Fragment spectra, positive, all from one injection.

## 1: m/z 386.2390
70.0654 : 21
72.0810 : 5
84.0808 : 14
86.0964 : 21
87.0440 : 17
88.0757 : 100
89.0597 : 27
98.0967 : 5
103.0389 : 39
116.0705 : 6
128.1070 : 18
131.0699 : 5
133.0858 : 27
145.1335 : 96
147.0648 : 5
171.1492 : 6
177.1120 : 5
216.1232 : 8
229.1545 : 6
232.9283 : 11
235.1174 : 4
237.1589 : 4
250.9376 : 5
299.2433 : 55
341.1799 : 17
Ion formula C16H36NO9+; adduct and structure open. This scan alone may not settle the call. Confidence 0.91. Eluted at 1.6 min.
Fragment ions: 87.0440 C4H7O2+; 89.0597 C4H9O2+; 103.0389 C4H7O3+; 131.0699 C6H11O3+; 147.0648 C6H11O4+; 177.1120 C8H17O4+; 341.1799 C14H29O9+

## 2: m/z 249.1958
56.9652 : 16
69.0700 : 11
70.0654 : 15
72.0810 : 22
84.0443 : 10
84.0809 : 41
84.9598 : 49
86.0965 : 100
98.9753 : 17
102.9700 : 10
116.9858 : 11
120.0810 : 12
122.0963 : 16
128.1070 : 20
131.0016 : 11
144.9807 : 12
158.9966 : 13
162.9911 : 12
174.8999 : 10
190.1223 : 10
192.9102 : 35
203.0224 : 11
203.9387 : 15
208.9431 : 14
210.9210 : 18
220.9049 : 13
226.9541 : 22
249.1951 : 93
Neutral losses: C3H9N to 190.1223. By mass alone: 128.1070 C7H14NO+, 122.0963 C8H12N+, 120.0810 C8H10N+, 86.0965 C5H12N+, 84.0809 C5H10N+, 84.0443 C4H6NO+, 72.0810 C4H10N+, 70.0654 C4H8N+, 69.0700 C5H9+. Possible markers: 86.0965 (leucine or isoleucine immonium), 84.0809 (lysine or pipecolate immonium), 70.0654 (proline immonium). Eluted at 1.6 min.

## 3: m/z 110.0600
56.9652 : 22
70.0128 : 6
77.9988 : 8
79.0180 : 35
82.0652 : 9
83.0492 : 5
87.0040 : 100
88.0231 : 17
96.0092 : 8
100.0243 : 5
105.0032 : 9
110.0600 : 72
Ion formula C6H8NO+; adduct and structure open. Possibly formed in the source. Some main peaks are unassigned, so the spectrum may be mixed. Eluted at 1.6 min.

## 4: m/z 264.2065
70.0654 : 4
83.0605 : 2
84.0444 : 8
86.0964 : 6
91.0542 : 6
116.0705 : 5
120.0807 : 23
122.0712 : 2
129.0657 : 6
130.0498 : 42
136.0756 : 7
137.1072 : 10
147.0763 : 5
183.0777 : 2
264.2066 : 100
By mass alone: 137.1072 C8H13N2+, 136.0756 C8H10NO+, 120.0807 C8H10N+, 91.0542 C7H7+, 86.0964 C5H12N+, 84.0444 C4H6NO+, 70.0654 C4H8N+. Possible markers: 136.0756 (tyrosine immonium), 120.0807 (phenylalanine immonium), 84.0444 (glutamate or glutamine fragment). Eluted at 1.6 min.

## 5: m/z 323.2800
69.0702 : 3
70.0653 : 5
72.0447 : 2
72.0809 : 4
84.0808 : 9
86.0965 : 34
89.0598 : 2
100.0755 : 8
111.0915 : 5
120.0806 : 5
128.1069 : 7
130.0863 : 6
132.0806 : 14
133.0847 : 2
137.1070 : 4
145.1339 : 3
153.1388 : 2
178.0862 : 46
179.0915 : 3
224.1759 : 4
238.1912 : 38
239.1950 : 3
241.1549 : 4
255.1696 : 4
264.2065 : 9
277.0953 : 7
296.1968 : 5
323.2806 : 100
Neutral losses: C3H9N to 264.2065. By mass alone: 153.1388 C9H17N2+, 145.1339 C7H17N2O+, 137.1070 C8H13N2+, 128.1069 C7H14NO+, 120.0806 C8H10N+, 111.0915 C6H11N2+, 86.0965 C5H12N+, 84.0808 C5H10N+, 72.0809 C4H10N+, 70.0653 C4H8N+, 69.0702 C5H9+. Possible markers: 86.0965 (leucine or isoleucine immonium), 84.0808 (lysine or pipecolate immonium). Eluted at 1.6 min.

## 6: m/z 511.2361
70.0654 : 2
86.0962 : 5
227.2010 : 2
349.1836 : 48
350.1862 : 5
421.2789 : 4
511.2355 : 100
C20H40NaO13+; most likely C20H40O13 as [M+Na]+. No structure assigned. Class: Organooxygen compounds. Another ion of the same compound would help confirm this. Confidence 0.84. Eluted at 1.6 min.
Fragment ions: 227.2010 C14H27O2+; 349.1836 C14H30NaO8+; 511.2355 C20H40NaO13+ (precursor)

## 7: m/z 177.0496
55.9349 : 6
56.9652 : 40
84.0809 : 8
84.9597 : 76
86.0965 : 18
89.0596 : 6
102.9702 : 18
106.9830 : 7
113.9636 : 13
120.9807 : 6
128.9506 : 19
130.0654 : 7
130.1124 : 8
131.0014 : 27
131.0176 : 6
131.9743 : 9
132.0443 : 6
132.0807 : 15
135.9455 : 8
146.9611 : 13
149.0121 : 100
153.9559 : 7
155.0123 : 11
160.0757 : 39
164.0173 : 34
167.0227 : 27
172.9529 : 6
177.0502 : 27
By mass alone: 130.0654 C9H8N+. Eluted at 1.6 min.

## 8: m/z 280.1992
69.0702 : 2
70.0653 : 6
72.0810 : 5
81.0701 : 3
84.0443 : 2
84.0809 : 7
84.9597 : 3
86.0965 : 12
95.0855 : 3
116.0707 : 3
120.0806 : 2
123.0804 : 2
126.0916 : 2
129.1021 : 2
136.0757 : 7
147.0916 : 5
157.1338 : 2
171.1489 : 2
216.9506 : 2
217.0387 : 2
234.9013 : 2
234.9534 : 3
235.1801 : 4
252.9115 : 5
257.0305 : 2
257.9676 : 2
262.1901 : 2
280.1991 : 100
C13H27N3NaO2+; most likely C13H27N3O2 as [M+Na]+. No structure assigned. Class: Carboxylic acids and derivatives. Another ion of the same compound would help confirm this. Confidence 0.83. Eluted at 1.6 min.
Fragment ions: 69.0702 C5H9+; 70.0653 C4H8N+; 72.0810 C4H10N+; 81.0701 C6H9+; 84.0443 C4H6NO+; 84.0809 C5H10N+; 86.0965 C5H12N+; 95.0855 C7H11+; 116.0707 C5H10NO2+; 120.0806 C8H10N+; 123.0804 C8H11O+; 126.0916 C7H12NO+; 129.1021 C6H13N2O+; 136.0757 C8H10NO+; 147.0916 C9H11N2+; 157.1338 C8H17N2O+; 171.1489 C9H19N2O+; 262.1901 C13H25N3NaO+; 280.1991 C13H27N3NaO2+ (precursor)

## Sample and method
Source: Homo sapiens
Instrument: Q Exactive
Study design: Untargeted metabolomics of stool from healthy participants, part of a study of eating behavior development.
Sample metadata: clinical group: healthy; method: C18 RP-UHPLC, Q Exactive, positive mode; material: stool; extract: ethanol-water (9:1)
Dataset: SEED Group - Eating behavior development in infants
